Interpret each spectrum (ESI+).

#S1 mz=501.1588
- big peaks (>50%): 501.1578 [C20H30NaO13+ (precursor)]
- mid-size peaks (10-50%): 317.0839 [C11H18NaO9+]
- small peaks (<10%): 137.0613 140.0700 206.0578 [C11H10O4+•] 207.0638 229.0716 [C10H13O6+] 318.0907 369.1220 471.1486 [C19H28NaO12+]
Which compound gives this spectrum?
C20H30NaO13+; most likely C20H30O13 as [M+Na]+. No structure assigned. This scan alone may not settle the call. tR 41 s.

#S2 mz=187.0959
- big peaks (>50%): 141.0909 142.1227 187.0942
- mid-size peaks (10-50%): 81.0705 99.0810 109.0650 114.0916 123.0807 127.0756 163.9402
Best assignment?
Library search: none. No confident formula. Precursor loses CH2O2 to 141.0909, C2H4O2 to 127.0756, CH2O2 + H2O to 123.0807. Fragments with one fitting formula: 141.0909 C8H13O2+, 127.0756 C7H11O2+, 123.0807 C8H11O+, 114.0916 C6H12NO+, 109.0650 C7H9O+, 99.0810 C6H11O+, 81.0705 C6H9+. tR 41 s.

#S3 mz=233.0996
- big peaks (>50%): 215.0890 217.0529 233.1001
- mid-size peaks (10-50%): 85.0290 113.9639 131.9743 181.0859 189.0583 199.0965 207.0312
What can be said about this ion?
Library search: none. No confident formula. Precursor loses H2O to 215.0890. tR 41 s.

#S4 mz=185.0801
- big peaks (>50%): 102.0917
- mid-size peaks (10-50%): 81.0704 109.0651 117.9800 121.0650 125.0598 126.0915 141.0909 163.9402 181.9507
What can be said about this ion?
C9H13O4+; most likely C9H12O4 as [M+H]+. No structure assigned. Much of the strong signal is not assigned to this ion. tR 42 s.

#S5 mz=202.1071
- big peaks (>50%): 86.0606 [C4H8NO+] 86.0970 [C5H12N+] 99.0444 [C5H7O2+] 132.1020 [C6H14NO2+] 156.1383
- mid-size peaks (10-50%): 104.0711 [C4H10NO2+] 109.0650 [C7H9O+] 141.0908 [C8H13O2+] 167.0702 [C9H11O3+] 184.0966 [C9H14NO3+]
Identity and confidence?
[M+H]+ of C9H15NO4; best candidate, uncertain: 4-(4-oxopentanoylamino)butanoic acid, CC(=O)CCC(=O)NCCCC(=O)O. tR 42 s.
Ranked candidates for C9H15NO4 [M+H]+: 4-(4-oxopentanoylamino)butanoic acid, CC(=O)CCC(=O)NCCCC(=O)O 0.53 | other 0.47

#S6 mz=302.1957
- big peaks (>50%): 102.0917 [C5H12NO+] 302.1957 [C15H28NO5+ (precursor)]
- mid-size peaks (10-50%): 123.0443 [C7H7O2+] 123.1170 [C9H15+] 151.0390 [C8H7O3+]
- small peaks (<10%): 103.0951 137.0598 [C8H9O2+] 139.0406 147.0439 [C9H7O2+] 200.1032
Which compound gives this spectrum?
C15H28NO5+; most likely C15H27NO5 as [M+H]+. No structure assigned. This scan alone may not settle the call. tR 42 s.
Ranked candidates for C15H27NO5 [M+H]+: CC1(C)CC(O)CC(C)(C)N1CCOC(=O)CCC(=O)O 0.42 | other 0.58

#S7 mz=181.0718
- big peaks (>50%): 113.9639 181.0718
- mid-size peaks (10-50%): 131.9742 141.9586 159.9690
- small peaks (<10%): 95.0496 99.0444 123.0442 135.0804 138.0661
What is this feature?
Best ion formula, uncertain: C7H9N4O2+. Much of the strong signal is not assigned to this ion. tR 42 s.

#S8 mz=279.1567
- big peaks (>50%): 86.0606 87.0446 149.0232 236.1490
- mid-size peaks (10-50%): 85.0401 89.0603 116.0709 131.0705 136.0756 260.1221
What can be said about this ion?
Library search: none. No confident formula. Fragments with one fitting formula: 131.0705 C6H11O3+, 116.0709 C5H10NO2+, 89.0603 C4H9O2+, 87.0446 C4H7O2+, 86.0606 C4H8NO+, 85.0401 C3H5N2O+. tR 43 s.

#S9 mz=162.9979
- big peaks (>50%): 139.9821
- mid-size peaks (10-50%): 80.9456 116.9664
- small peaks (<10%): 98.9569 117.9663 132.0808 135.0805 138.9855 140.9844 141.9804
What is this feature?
Likely inorganic or metal-containing ion. tR 43 s.

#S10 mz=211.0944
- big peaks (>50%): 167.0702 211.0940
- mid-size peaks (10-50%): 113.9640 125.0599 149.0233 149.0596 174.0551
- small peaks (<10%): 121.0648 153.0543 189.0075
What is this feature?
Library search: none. No confident formula. tR 44 s.

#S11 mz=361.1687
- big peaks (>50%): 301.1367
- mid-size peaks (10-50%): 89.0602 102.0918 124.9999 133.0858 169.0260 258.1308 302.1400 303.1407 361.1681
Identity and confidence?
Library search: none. No confident formula. Fragments with one fitting formula: 102.0918 C5H12NO+, 89.0602 C4H9O2+. tR 44 s.

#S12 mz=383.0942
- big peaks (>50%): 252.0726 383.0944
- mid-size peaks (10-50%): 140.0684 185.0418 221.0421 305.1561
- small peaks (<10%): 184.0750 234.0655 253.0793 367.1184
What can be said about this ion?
Best ion formula, uncertain: C15H20NaO10+. tR 46 s.

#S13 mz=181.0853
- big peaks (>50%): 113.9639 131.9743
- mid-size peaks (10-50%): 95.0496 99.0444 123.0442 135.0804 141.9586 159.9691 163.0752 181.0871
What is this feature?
Best ion formula, uncertain: C10H13O3+. Much of the strong signal is not assigned to this ion. tR 47 s.

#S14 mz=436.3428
- big peaks (>50%): 149.0234 [C8H5O3+]
- mid-size peaks (10-50%): 167.0355 249.1602 306.1597
- small peaks (<10%): 121.0409 140.0694 169.0275 171.9663 181.0512 249.1363
Best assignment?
C26H46NO4+; most likely C26H42O4 as [M+NH4]+. No structure assigned. Class: Benzene and substituted derivatives. This scan alone may not settle the call. tR 48 s.
Ranked candidates for C26H42O4 [M+NH4]+: Dinonyl phthalate, CCCCCCCCCOC(=O)c1ccccc1C(=O)OCCCCCCCCC 0.07 | dinonan-2-yl benzene-1,3-dicarboxylate, CCCCCCCC(C)OC(=O)c1cccc(C(=O)OC(C)CCCCCCC)c1 0.03 | other 0.90

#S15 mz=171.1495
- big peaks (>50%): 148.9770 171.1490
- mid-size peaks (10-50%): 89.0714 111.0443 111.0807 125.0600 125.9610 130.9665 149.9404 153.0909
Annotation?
Best ion formula, uncertain: C9H19N2O+. Much of the strong signal is not assigned to this ion. tR 48 s.

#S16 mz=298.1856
- big peaks (>50%): 103.0393 [C4H7O3+] 133.0860 253.1279 [C10H21O7+]
- mid-size peaks (10-50%): 87.0446 [C4H7O2+] 89.0602 [C4H9O2+] 121.0862 [C5H13O3+] 131.0704 [C6H11O3+] 207.1227 [C9H19O5+] 235.1175 [C10H19O6+] 254.1311
What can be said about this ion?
Best ion formula, uncertain: C12H28NO7+. tR 49 s.

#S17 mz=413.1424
- big peaks (>50%): 413.1411 [C17H26NaO10+ (precursor)]
- mid-size peaks (10-50%): 251.0884 [C11H16NaO5+]
- small peaks (<10%): 140.0698 181.0491 [C9H9O4+] 189.0534 250.0844 282.1481 301.1443 311.9974 399.8847
What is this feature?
C17H26NaO10+; most likely C17H26O10 as [M+Na]+. No structure assigned. This scan alone may not settle the call. tR 51 s.
Ranked candidates for C17H26O10 [M+Na]+: COc1cc(CC(O)CO)cc(OC)c1OC1OC(CO)C(O)C(O)C1O 0.40 | other 0.60

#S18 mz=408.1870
- big peaks (>50%): 167.0701 [C9H11O3+]
- mid-size peaks (10-50%): 168.0734 211.0964 [C11H15O4+] 229.1070 [C11H17O5+]
- small peaks (<10%): 181.0884 193.0885 212.1019 249.1573
What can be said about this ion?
[M+NH4]+ of C17H26O10; a weak lead is COc1cc(CC(O)CO)cc(OC)c1OC1OC(CO)C(O)C(O)C1O or something close to it. tR 51 s.
Ranked candidates for C17H26O10 [M+NH4]+: COc1cc(CC(O)CO)cc(OC)c1OC1OC(CO)C(O)C(O)C1O 0.53 | Todatriol glucoside, COc1cc(CC(O)COC2OC(CO)C(O)C(O)C2O)cc(O)c1OC 0.10 | COc1cc(CC(O)COC2OC(CO)C(O)C(O)C2O)cc(OC)c1O 0.06 | other 0.31

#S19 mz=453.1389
- big peaks (>50%): 139.0388 [C7H7O3+] 227.1753
- mid-size peaks (10-50%): 123.0442 [C7H7O2+] 140.0437 165.0548 [C9H9O3+] 228.1820 249.1576 250.1604 291.0857 [C15H15O6+]
- small peaks (<10%): 147.0457
What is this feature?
[M+H]+ of C21H24O11; a weak lead is Catechin-5-O-glucoside, OCC1OC(Oc2cc(O)cc3c2CC(O)C(c2ccc(O)c(O)c2)O3)C(O)C(O)C1O or something close to it. Class: Flavonoids. tR 51 s.
Ranked candidates for C21H24O11 [M+H]+: Catechin-5-O-glucoside, OCC1OC(Oc2cc(O)cc3c2CC(O)C(c2ccc(O)c(O)c2)O3)C(O)C(O)C1O 0.10 | Catechin 7-O-glucopyranoside, OCC1OC(Oc2cc(O)c3c(c2)OC(c2ccc(O)c(O)c2)C(O)C3)C(O)C(O)C1O 0.10 | Catechin 3-O-glucose, OCC1OC(OC2Cc3c(O)cc(O)cc3OC2c2ccc(O)c(O)c2)C(O)C(O)C1O 0.08 | OCC1OC(CO)(OC2Cc3c(O)cc(O)cc3OC2c2ccc(O)c(O)c2)C(O)C1O 0.05 | Catechin 3'-glucoside, OCC1OC(Oc2cc(C3Oc4cc(O)cc(O)c4CC3O)ccc2O)C(O)C(O)C1O 0.05 | other 0.62

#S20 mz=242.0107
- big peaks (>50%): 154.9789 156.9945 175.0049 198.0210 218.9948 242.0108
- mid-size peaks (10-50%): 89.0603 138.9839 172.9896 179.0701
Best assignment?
Probably not a sample metabolite as such: iron adduct ion, FeC8H12NO4+. tR 53 s.

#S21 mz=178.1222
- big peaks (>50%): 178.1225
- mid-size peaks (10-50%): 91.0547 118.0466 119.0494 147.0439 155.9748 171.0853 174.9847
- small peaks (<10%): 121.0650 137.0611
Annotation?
Best ion formula, uncertain: C11H16NO+. tR 53 s.

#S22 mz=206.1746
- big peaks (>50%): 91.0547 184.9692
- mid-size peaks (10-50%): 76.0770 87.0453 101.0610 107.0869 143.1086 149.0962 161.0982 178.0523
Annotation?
Best ion formula, uncertain: C10H24NO3+. This scan alone may not settle the call. Much of the strong signal is not assigned to this ion. tR 54 s.

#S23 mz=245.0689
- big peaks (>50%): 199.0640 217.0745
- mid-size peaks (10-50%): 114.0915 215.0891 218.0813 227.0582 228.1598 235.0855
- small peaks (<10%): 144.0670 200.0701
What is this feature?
Likely metal adduct ion. This scan alone may not settle the call. tR 54 s.

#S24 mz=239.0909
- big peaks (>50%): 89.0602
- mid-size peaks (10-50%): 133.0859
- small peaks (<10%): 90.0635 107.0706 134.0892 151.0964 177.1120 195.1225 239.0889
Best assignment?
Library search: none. Formula candidates: C12H15O5+ 0.89. The first would be C12H14O5 as [M+H]+. Fragments with one fitting formula: 89.0602 C4H9O2+. tR 56 s.

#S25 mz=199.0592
- big peaks (>50%): 140.0467 [C7H8O3+•]
- mid-size peaks (10-50%): 95.0496 [C6H7O+] 99.0444 [C5H7O2+] 123.0441 [C7H7O2+] 128.9508 139.0754 146.9612 155.0702 [C8H11O3+] 164.0724
- small peaks (<10%): 181.0856
Annotation?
[M+H]+ of C9H10O5; a weak lead is Syringic acid, COc1cc(C(=O)O)cc(OC)c1O or something close to it. Class: Benzene and substituted derivatives. tR 57 s.
Ranked candidates for C9H10O5 [M+H]+: Syringic acid, COc1cc(C(=O)O)cc(OC)c1O 0.33 | 3-Hydroxy-4,5-dimethoxybenzoic acid, COc1cc(C(=O)O)cc(O)c1OC 0.16 | other 0.51

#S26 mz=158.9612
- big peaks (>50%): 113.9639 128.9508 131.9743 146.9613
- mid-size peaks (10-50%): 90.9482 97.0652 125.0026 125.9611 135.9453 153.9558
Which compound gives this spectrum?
Likely inorganic or metal-containing ion. tR 58 s.

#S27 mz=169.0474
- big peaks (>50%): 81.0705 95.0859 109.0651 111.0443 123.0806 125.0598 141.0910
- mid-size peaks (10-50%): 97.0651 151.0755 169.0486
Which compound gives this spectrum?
Best ion formula, uncertain: C6H10NaO4+. This scan alone may not settle the call. Much of the strong signal is not assigned to this ion. tR 59 s.

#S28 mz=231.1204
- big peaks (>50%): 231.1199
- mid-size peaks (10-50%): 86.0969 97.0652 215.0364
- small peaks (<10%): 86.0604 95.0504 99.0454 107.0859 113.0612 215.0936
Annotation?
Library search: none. No confident formula. Fragments with one fitting formula: 107.0859 C8H11+, 86.0969 C5H12N+, 86.0604 C4H8NO+. tR 59 s.

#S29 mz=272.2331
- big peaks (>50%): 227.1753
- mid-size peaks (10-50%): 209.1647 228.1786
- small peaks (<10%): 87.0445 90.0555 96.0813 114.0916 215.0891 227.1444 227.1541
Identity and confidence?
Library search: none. Formula candidates: C14H30N3O2+ 0.33. Precursor loses C2H7N to 227.1753. Fragments with one fitting formula: 114.0916 C6H12NO+, 96.0813 C6H10N+, 87.0445 C4H7O2+. tR 60 s.

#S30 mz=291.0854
- big peaks (>50%): 123.0442 [C7H7O2+] 139.0389 [C7H7O3+]
- mid-size peaks (10-50%): 147.0440 [C9H7O2+] 165.0548 [C9H9O3+] 207.0658 [C11H11O4+] 259.1149 265.0045 291.0868 [C15H15O6+ (precursor)]
- small peaks (<10%): 140.0439 249.0430
What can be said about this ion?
[M+H]+ of C15H14O6; best candidate, uncertain: epicatechin, Oc1cc(O)c2c(c1)OC(c1ccc(O)c(O)c1)C(O)C2. This scan alone may not settle the call. tR 61 s.
Ranked candidates for C15H14O6 [M+H]+: epicatechin, Oc1cc(O)c2c(c1)OC(c1ccc(O)c(O)c1)C(O)C2 0.54 | Oc1cc(O)c(CC2OC2c2ccc(O)c(O)c2)c(O)c1 0.03 | 2-(2,3-dihydroxyphenyl)-3,4-dihydro-2H-chromene-3,5,7-triol, Oc1cc(O)c2c(c1)OC(c1cccc(O)c1O)C(O)C2 0.03 | other 0.40

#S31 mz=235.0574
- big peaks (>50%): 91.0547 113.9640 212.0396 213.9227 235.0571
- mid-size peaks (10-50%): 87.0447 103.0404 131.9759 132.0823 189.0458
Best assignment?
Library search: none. No confident formula. Fragments with one fitting formula: 91.0547 C7H7+, 87.0447 C4H7O2+. tR 63 s.

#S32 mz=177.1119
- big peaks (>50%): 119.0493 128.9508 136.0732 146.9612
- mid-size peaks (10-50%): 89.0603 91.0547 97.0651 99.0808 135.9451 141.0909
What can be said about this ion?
C8H17O4+; most likely C8H16O4 as [M+H]+. No structure assigned. Much of the strong signal is not assigned to this ion. tR 63 s.

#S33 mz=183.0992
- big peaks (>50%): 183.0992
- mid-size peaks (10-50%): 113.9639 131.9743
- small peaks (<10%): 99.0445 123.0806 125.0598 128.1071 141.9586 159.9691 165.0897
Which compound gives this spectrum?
Best ion formula, uncertain: C6H11N6O+. This scan alone may not settle the call. tR 64 s.

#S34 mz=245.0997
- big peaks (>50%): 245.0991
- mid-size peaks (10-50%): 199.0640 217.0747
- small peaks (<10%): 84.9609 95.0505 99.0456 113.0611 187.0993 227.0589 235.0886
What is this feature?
Best ion formula, uncertain: C9H18NaO6+. This ion alone may not settle the call. tR 64 s.

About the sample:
Organism: Homo sapiens
MS platform: Q Exactive
Preparation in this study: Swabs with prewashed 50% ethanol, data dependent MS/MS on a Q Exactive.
Extract: 50% ethanol swab
Material: skin or object surface swab
Data set: MS Group 4 Person 4.1 through 4.4
MassIVE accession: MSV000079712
